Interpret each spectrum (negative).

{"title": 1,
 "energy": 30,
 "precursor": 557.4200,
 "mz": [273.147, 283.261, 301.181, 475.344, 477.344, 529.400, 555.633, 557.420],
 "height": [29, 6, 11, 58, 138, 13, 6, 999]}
Tentative composition C35H57O5-. This ion alone may not settle the call. RT 0.5 min.

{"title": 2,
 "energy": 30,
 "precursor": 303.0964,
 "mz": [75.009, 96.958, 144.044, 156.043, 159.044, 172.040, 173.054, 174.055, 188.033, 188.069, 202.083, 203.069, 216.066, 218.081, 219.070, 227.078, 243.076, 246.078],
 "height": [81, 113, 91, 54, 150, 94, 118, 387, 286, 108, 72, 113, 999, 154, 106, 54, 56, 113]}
Likely formula C15H16N2O5 ([M-H]-, ion C15H15N2O5-). RT 0.5 min.
Assigned peaks: m/z 75.009 C2H3O3-; m/z 144.044 C9H6NO- (loss of C6H9NO4); m/z 159.044 C10H7O2- (loss of C5H8N2O3); m/z 172.040 C10H6NO2- (loss of C5H9NO3); m/z 174.055 C10H8NO2- (loss of C5H7NO3); m/z 203.069 C12H11O3- (loss of C3H4N2O2); m/z 216.066 C12H10NO3- (loss of C3H5NO2); m/z 218.081 C12H12NO3- (loss of C3H3NO2); m/z 243.076 C13H11N2O3- (loss of C2H4O2); m/z 246.078 C13H12NO4- (loss of C2H3NO)

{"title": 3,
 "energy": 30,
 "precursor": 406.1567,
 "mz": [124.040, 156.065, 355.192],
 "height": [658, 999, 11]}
Tentative composition C19H24N3O7-. RT 0.5 min.
Assigned peaks: m/z 124.040 C6H6NO2-; m/z 156.065 C7H10NO3-

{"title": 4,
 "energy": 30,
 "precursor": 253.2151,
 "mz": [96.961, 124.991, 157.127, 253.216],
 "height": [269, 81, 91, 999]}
Composition C16H29O2-; not identified further. This scan alone may not settle the call. RT 0.5 min.

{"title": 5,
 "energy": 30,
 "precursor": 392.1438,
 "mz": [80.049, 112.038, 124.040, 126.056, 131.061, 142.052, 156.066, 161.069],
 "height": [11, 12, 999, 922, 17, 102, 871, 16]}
Formula candidates: C18H22N3O7-, score 0.78. The first would be C18H23N3O7 as [M-H]-. Under C18H22N3O7-: main product ions: 156.066 C7H10NO3-, 142.052 C6H8NO3-, 126.056 C6H8NO2-, 124.040 C6H6NO2-. RT 0.5 min.

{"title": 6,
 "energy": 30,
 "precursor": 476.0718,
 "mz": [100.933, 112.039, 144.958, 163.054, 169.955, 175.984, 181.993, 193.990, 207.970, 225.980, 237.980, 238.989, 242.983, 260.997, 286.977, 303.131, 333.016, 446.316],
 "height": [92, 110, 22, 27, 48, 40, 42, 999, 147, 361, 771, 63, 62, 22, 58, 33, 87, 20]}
Formula candidates: C14H22NO15S-, score 0.11. RT 0.5 min.

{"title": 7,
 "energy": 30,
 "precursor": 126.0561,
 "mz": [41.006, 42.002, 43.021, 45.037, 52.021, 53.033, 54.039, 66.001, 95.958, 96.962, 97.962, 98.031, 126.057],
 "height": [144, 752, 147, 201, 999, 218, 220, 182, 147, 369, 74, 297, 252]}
Composition C6H8NO2-; not identified further. This scan alone may not settle the call. Some main peaks are unassigned, so the spectrum may be mixed. RT 0.6 min.

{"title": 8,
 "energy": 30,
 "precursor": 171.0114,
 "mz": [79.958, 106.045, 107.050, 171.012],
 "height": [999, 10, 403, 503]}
[M-H]- of C7H8O3S, probably p-Toluenesulfonic acid, Cc1ccc(S(=O)(=O)O)cc1. Likely class: Benzene and substituted derivatives. RT 0.6 min.
Possible structures for C7H8O3S [M-H]- (probability): p-Toluenesulfonic acid, Cc1ccc(S(=O)(=O)O)cc1: 80%; 2-Methylbenzenesulfonic acid, Cc1ccccc1S(=O)(=O)O: 9%; none of these: 11%
Assigned peaks: m/z 107.050 C7H7O- (loss of O2S); m/z 171.012 precursor

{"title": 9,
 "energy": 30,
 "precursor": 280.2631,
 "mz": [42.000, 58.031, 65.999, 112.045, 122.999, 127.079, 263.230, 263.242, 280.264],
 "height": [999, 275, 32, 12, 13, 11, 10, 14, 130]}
Tentative composition C18H34NO-. Possibly formed in the source. Some main peaks are unassigned, so the spectrum may be mixed. RT 0.6 min.

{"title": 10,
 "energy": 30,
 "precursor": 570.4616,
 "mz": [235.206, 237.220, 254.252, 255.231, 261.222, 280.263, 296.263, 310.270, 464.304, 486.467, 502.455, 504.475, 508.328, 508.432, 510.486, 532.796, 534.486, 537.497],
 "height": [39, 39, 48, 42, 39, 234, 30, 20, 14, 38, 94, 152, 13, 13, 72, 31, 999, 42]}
Likely formula C34H65NO3 ([M+Cl]-, ion C34H65ClNO3-). RT 0.6 min.
Assigned peaks: m/z 255.231 C16H31O2-; m/z 280.263 C18H34NO-; m/z 504.475 C33H62NO2- (loss of CH3ClO); m/z 510.486 C32H64NO3- (loss of C2HCl); m/z 534.486 C34H64NO3- (loss of HCl)

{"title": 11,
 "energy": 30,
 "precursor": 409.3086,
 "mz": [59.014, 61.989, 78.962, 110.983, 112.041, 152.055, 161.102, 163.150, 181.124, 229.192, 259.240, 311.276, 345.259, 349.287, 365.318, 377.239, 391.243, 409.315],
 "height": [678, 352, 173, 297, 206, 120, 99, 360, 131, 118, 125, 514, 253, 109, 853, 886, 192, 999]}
Tentative composition C28H41O2-. This scan alone may not settle the call. RT 0.6 min.
Assigned peaks: m/z 59.014 C2H3O2-; m/z 163.150 C12H19-; m/z 181.124 C11H17O2-; m/z 311.276 C23H35- (loss of C5H6O2); m/z 345.259 C26H33- (loss of C2H8O2); m/z 349.287 C26H37- (loss of C2H4O2); m/z 365.318 C27H41- (loss of CO2); m/z 409.315 precursor

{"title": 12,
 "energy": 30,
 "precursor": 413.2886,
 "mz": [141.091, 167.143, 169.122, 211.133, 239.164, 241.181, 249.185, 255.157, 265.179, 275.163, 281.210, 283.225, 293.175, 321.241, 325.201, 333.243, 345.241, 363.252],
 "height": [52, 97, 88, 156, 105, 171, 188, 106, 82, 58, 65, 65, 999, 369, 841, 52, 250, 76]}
Tentative composition C23H41O6-. RT 0.6 min.
Assigned peaks: m/z 141.091 C8H13O2-; m/z 167.143 C11H19O-; m/z 169.122 C10H17O2-; m/z 211.133 C12H19O3-; m/z 239.164 C14H23O3- (loss of C9H18O3); m/z 241.181 C14H25O3- (loss of C9H16O3); m/z 249.185 C16H25O2- (loss of C7H16O4); m/z 255.157 C14H23O4- (loss of C9H18O2); m/z 265.179 C16H25O3- (loss of C7H16O3); m/z 281.210 C17H29O3- (loss of C6H12O3); m/z 283.225 C17H31O3- (loss of C6H10O3); m/z 321.241 C20H33O3- (loss of C3H8O3); m/z 325.201 C18H29O5- (loss of C5H12O); m/z 333.243 C21H33O3- (loss of C2H8O3); m/z 345.241 C22H33O3- (loss of CH8O3); m/z 363.252 C22H35O4- (loss of CH6O2)

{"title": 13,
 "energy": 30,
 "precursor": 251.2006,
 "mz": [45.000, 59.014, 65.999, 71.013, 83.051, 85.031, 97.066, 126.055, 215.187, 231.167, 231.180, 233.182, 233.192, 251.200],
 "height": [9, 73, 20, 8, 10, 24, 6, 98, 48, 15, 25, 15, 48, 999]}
Composition C16H27O2-; not identified further. RT 0.6 min.

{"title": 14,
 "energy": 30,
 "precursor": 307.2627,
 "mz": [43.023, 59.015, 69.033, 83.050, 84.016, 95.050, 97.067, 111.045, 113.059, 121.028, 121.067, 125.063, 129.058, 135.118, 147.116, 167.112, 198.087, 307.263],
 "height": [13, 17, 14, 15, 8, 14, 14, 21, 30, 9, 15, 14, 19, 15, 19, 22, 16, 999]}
Tentative composition C20H35O2-. RT 0.6 min.

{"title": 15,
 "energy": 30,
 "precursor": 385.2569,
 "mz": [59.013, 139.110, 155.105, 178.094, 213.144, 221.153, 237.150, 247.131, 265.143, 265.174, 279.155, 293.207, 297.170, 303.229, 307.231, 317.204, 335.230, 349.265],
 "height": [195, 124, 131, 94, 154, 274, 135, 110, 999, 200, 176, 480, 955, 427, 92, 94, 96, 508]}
Small ions: 59.013 C2H3O2-. RT 0.7 min.

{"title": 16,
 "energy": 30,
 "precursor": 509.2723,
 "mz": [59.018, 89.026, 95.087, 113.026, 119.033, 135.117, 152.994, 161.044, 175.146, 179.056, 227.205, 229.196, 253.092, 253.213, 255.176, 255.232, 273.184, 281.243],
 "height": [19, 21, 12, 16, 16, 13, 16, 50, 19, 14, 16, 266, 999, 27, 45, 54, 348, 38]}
Probably MGMG 18:5, C27H42O9, as [M-H]-. RT 0.7 min.
Assigned peaks: m/z 161.044 C6H9O5-; m/z 229.196 C17H25-; m/z 253.092 C9H17O8-; m/z 255.176 C18H23O-; m/z 255.232 C16H31O2-; m/z 273.184 C18H25O2-

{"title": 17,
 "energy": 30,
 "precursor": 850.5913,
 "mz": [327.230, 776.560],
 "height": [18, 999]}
Probably PC O-38:6, C46H82NO7P, as [M+CH3COO]-. RT 0.7 min.

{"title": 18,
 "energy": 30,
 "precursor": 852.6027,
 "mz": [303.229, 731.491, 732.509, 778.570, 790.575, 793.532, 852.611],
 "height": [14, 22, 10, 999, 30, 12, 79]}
Probably PC O-38:5, C46H84NO7P, as [M+CH3COO]-. RT 0.7 min.
Assigned peaks: m/z 778.570 C45H81NO7P- (loss of C3H6O2); m/z 852.611 precursor

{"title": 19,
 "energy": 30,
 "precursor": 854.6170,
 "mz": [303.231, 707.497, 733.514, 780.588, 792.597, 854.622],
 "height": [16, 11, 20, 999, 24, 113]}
Likely formula C46H86NO7P ([M+CH3COO]-, ion C48H89NO9P-). Likely class: Glycerophospholipids. RT 0.7 min.
Assigned peaks: m/z 780.588 C45H83NO7P- (loss of C3H6O2); m/z 854.622 precursor

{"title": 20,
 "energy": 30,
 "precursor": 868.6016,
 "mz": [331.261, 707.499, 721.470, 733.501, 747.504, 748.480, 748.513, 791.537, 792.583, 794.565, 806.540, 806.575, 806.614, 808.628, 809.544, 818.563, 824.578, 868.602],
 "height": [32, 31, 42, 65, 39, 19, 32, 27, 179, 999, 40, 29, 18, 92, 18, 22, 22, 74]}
Tentative composition C48H87NO10P-. RT 0.7 min.
Assigned peaks: m/z 733.501 C39H74O10P- (loss of C9H13N); m/z 792.583 C46H83NO7P- (loss of C2H4O3); m/z 794.565 C45H81NO8P- (loss of C3H6O2); m/z 806.540 C45H77NO9P- (loss of C3H10O); m/z 868.602 precursor

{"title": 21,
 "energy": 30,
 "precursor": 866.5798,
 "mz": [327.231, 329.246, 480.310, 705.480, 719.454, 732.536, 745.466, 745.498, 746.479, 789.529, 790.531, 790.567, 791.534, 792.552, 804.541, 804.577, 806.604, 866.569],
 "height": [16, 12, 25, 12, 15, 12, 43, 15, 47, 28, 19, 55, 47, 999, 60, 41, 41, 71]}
Tentative composition C48H83NO10P-. Likely class: Glycerophospholipids. What was isolated is the M+2 isotope of that ion. RT 0.7 min.

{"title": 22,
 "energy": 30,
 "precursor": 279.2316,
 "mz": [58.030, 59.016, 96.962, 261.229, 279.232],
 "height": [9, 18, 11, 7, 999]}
Composition C18H31O2-; not identified further. This scan alone may not settle the call. RT 0.7 min.

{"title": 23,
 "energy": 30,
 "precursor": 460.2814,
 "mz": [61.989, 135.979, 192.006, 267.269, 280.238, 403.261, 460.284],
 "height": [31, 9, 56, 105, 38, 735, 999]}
Formula candidates: C23H43NO6P-, score 0.89. The first would be C23H44NO6P as [M-H]-. Under C23H43NO6P-: fragments: 403.261 C21H40O5P-, 267.269 C18H35O-, 192.006 C5H7NO5P-. RT 0.7 min.

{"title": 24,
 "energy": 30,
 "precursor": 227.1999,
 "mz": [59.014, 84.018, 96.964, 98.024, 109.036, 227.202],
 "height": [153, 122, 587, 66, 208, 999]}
Tentative composition C14H27O2-. RT 0.7 min.

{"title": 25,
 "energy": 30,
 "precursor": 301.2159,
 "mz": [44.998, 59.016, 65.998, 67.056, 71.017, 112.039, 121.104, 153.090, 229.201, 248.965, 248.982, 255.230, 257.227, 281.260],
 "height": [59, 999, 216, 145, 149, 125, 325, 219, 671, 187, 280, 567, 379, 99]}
Tentative composition C20H29O2-. Possibly formed in the source. Some main peaks are unassigned, so the spectrum may be mixed. RT 0.7 min.

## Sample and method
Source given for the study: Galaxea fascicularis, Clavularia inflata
Acquired on: ABI Sciex 6600 TripleTOF
Sample: treatment: heat stress (33 °C); time: 72 h; material: whole coral holobiont; method: HILIC, negative mode; chromatography: HILIC; ACQUITY UPLC BEH Amide (100 x 2.1mm,1.7um)
Study: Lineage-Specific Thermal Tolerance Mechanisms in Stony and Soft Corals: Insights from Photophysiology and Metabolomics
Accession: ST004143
